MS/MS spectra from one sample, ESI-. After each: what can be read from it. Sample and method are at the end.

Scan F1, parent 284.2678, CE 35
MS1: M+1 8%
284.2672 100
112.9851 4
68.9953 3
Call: Composition C18H35O2-; not identified further. The selected precursor is its M+1 isotope peak. Elutes at 62 s.

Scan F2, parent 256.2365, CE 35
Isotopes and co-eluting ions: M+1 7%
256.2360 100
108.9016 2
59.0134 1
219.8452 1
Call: Composition C16H31O2-; not identified further. The selected precursor is its M+1 isotope peak. Elutes at 62 s.

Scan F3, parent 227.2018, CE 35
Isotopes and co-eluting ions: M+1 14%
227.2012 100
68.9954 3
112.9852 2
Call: Likely formula C14H28O2 ([M-H]-, ion C14H27O2-). Elutes at 63 s.

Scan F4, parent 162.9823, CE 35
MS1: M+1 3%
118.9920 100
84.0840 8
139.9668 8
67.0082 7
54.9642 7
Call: Tentatively PFPrA, O=C(O)C(F)(F)C(F)(F)F (C3HF5O2, [M-H]-). (p = 0.63). Elutes at 61 s.
Ranked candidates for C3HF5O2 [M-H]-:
PFPrA, O=C(O)C(F)(F)C(F)(F)F 0.63
not listed 0.37
Annotated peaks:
118.9920 C2F5- loss of CO2

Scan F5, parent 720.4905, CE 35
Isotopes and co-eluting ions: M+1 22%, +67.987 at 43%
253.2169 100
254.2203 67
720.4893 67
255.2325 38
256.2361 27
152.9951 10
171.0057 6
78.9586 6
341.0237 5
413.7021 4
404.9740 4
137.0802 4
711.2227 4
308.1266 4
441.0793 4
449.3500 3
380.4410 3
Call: Best ion formula, uncertain: C38H72O10P-. Elutes at 64 s.

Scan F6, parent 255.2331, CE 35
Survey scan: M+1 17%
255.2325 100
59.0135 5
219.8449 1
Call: Composition C16H31O2-; not identified further. May be an in-source fragment. (p = 1.00). Elutes at 60 s.
Annotated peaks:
59.0135 C2H3O2-
255.2325 C16H31O2- (precursor)

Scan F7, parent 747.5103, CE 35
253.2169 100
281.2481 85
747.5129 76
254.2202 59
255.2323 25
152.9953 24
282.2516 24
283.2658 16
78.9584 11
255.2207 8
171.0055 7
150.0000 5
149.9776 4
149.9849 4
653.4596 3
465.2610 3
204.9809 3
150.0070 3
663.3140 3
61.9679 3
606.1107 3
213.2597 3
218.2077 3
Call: Best ion formula, uncertain: C40H74O10P-. The spectrum may be mixed. Elutes at 61 s.

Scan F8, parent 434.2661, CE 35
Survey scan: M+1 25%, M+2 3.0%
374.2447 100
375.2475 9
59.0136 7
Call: Likely formula C21H33N3O3 ([M+CH3COO]-, ion C23H36N3O5-). Elutes at 64 s.

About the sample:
Source: Vibrio cholerae
Instrument: Thermo Fusion Orbitrap
This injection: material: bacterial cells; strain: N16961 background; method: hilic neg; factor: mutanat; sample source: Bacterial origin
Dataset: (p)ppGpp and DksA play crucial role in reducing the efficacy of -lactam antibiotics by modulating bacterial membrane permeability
